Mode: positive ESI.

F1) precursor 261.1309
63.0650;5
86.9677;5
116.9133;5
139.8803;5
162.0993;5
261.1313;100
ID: Composition C10H22NaO6+; not identified further. This ion alone may not settle the call. RT 1500 s.

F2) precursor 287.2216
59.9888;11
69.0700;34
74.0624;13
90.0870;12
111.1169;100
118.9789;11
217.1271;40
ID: [M+H]+ of C16H30O4; best candidate, uncertain: 2,2,4-Trimethyl-1,3-pentadienol diisobutyrate, CC(C)C(=O)OCC(C)(C)C(OC(=O)C(C)C)C(C)C. Likely class: Carboxylic acids and derivatives. RT 1502 s.
Annotated peaks: 111.1169: C8H15+; 69.0700: C5H9+
Chance of each structure for C16H30O4 [M+H]+: 2,2,4-Trimethyl-1,3-pentadienol diisobutyrate, CC(C)C(=O)OCC(C)(C)C(OC(=O)C(C)C)C(C)C: 0.66; not listed: 0.34

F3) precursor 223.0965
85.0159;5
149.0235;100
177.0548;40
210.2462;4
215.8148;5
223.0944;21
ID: [M+H]+ of C12H14O4; best candidate, uncertain: Diethyl phthalate, CCOC(=O)c1ccccc1C(=O)OCC. RT 1505 s.
Annotated peaks: 223.0944: C12H15O4+ (precursor); 177.0548: C10H9O3+; 149.0235: C8H5O3+
Chance of each structure for C12H14O4 [M+H]+: Diethyl phthalate, CCOC(=O)c1ccccc1C(=O)OCC: 0.60; not listed: 0.40

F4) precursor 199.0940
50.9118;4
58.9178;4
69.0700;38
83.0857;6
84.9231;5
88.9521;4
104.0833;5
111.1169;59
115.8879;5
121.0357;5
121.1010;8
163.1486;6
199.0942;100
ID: Ion formula probably C8H16NaO4+. RT 1511 s.
Annotated peaks: 199.0942: C8H16NaO4+ (precursor); 83.0857: C6H11+; 69.0700: C5H9+

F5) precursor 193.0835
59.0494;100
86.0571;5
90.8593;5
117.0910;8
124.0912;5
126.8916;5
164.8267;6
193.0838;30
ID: By mass alone: 117.0910 C6H13O2+, 59.0494 C3H7O+. RT 1511 s.

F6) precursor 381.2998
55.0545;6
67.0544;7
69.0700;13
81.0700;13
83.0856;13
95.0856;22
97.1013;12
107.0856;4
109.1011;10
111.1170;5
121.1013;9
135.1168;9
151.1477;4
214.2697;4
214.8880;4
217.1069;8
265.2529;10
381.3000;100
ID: Ion formula probably C23H41O4+. RT 1526 s.
Annotated peaks: 381.3000: C23H41O4+ (precursor); 265.2529: C18H33O+; 151.1477: C11H19+; 135.1168: C10H15+; 121.1013: C9H13+; 111.1170: C8H15+; 109.1011: C8H13+; 107.0856: C8H11+; 97.1013: C7H13+; 95.0856: C7H11+; 83.0856: C6H11+; 81.0700: C6H9+; 69.0700: C5H9+; 67.0544: C5H7+; 55.0545: C4H7+

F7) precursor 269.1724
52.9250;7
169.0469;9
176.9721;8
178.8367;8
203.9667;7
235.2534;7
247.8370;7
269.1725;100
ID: Tentatively the lipid MG 10:0 (C13H26O4, [M+Na]+). RT 1532 s.

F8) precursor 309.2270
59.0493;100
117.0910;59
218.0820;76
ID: Tentatively PPG (5), CC(O)COC(C)COC(C)COC(C)COC(C)CO or a related isomer (C15H32O6, [M+H]+). Likely class: Organooxygen compounds. RT 1538 s.
Annotated peaks: 117.0910: C6H13O2+; 59.0493: C3H7O+
Chance of each structure for C15H32O6 [M+H]+: PPG (5), CC(O)COC(C)COC(C)COC(C)COC(C)CO: 0.48; OCCCOCCCOCCCOCCCOCCCO: 0.06; CC(O)COC(C)COCC(C)OCC(C)OCC(C)O: 0.06; not listed: 0.40

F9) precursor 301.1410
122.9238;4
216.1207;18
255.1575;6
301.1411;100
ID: Composition C16H22NaO4+; not identified further. This ion alone may not settle the call. RT 1547 s.

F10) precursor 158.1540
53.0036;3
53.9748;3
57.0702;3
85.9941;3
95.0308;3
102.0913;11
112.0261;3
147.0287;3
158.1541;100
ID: C9H20NO+; most likely C9H19NO as [M+H]+. No structure assigned. RT 1549 s.

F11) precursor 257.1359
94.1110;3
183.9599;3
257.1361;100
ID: Ion formula probably C11H22NaO5+. This scan alone may not settle the call. RT 1563 s.

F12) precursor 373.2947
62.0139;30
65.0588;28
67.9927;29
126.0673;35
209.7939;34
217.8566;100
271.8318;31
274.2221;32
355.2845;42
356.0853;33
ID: Ion formula probably C21H41O5+. This scan alone may not settle the call. RT 1564 s.

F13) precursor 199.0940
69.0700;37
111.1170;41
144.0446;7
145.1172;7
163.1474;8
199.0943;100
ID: By mass alone: 69.0700 C5H9+. RT 1575 s.

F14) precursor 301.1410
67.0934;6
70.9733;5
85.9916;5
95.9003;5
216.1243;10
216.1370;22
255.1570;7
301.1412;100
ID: Composition C16H22NaO4+; not identified further. This ion alone may not settle the call. RT 1590 s.

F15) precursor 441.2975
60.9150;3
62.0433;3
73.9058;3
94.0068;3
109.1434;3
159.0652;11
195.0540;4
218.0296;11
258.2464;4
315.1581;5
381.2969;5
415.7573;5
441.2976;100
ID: Composition C26H42NaO4+; not identified further. This ion alone may not settle the call. RT 1627 s.

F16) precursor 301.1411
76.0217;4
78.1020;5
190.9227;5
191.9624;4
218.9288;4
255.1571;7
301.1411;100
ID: Composition C16H22NaO4+; not identified further. This ion alone may not settle the call. RT 1631 s.

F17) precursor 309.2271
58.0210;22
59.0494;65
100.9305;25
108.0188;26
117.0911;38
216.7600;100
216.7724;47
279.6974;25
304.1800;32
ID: Ion formula probably C15H33O6+. RT 1634 s.

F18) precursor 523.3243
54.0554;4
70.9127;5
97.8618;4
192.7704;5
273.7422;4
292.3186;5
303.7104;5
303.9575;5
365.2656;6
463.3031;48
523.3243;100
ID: Ion formula probably C27H48NaO8+. RT 1638 s.
Annotated peaks: 523.3243: C27H48NaO8+ (precursor); 463.3031: C25H44NaO6+; 365.2656: C20H38NaO4+
Chance of each structure for C27H48O8 [M+Na]+: 2,3-diacetyloxypropyl 12-acetyloxyoctadecanoate, CCCCCCC(CCCCCCCCCCC(=O)OCC(COC(C)=O)OC(C)=O)OC(C)=O: 0.20; not listed: 0.80

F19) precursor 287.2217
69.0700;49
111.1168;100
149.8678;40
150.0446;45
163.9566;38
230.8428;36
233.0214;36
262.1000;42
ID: [M+H]+ of C16H30O4; best candidate, uncertain: 2,2,4-Trimethyl-1,3-pentadienol diisobutyrate, CC(C)C(=O)OCC(C)(C)C(OC(=O)C(C)C)C(C)C. RT 1641 s.

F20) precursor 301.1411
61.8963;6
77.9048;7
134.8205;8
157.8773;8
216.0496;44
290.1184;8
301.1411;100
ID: Composition C16H22NaO4+; not identified further. This ion alone may not settle the call. RT 1673 s.

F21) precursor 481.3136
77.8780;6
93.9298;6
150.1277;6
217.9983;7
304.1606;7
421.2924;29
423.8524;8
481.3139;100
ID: Mass differences fit C2H4O2 to 421.2924. By mass alone: 150.1277 C10H16N+. RT 1675 s.

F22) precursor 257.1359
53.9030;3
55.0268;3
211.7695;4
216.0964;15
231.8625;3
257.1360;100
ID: Ranked ion formulas (unconfirmed): C17H21S+ (score 0.24, explains 35%). RT 1693 s.

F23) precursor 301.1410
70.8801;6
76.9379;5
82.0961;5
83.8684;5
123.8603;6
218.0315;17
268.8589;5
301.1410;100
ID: Composition C16H22NaO4+; not identified further. This ion alone may not settle the call. RT 1714 s.

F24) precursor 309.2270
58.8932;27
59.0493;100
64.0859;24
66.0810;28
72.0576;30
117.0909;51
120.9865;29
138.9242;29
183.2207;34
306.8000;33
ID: Likely PPG (5), CC(O)COC(C)COC(C)COC(C)COC(C)CO (C15H32O6, [M+H]+). RT 1745 s.

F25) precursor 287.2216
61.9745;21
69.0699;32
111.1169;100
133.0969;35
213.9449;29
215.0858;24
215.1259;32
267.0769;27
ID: [M+H]+ of C16H30O4; best candidate, uncertain: 2,2,4-Trimethyl-1,3-pentadienol diisobutyrate, CC(C)C(=O)OCC(C)(C)C(OC(=O)C(C)C)C(C)C. RT 1771 s.

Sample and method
Run type: blank
Method: laboratory 24
Data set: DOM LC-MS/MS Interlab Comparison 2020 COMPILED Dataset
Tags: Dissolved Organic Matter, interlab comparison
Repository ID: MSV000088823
